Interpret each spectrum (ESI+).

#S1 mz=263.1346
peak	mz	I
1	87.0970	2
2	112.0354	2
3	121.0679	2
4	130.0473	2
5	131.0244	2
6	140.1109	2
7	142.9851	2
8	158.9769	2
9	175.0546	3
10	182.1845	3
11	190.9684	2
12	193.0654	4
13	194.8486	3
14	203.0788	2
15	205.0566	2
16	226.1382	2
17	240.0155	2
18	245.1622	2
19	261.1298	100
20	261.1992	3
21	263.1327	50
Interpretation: Tentative composition C12H20N2NaO3+. This ion alone may not settle the call. It comes off at 1.8 min.

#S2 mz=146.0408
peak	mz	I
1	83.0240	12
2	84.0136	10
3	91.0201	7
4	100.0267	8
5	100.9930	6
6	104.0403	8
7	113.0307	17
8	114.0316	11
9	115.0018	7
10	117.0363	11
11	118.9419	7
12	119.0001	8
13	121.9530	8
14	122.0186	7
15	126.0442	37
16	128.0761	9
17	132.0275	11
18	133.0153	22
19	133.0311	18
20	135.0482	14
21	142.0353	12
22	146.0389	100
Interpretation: No annotation. It comes off at 1.9 min.

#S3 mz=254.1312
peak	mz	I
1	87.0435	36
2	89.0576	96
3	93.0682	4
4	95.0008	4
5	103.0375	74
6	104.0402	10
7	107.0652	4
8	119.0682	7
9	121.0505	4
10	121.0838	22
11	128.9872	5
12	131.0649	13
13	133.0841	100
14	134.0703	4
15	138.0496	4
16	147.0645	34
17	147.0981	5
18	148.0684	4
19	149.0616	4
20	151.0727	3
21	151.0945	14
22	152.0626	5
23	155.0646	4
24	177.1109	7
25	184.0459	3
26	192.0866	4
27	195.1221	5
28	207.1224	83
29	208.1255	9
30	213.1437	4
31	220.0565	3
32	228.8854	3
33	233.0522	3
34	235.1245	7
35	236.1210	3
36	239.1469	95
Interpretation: Small ions: 121.0838 C5H13O3+, 119.0682 C5H11O3+, 103.0375 C4H7O3+. It comes off at 1.9 min.

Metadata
Sample origin: Homo sapiens
Acquired on: maXis impact HD
Material: stool (fecal swab)
Extract: 90% ethanol-water
Method: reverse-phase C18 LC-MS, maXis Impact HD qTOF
Data set: American Gut Phase 1 - Metabolomics
Accession: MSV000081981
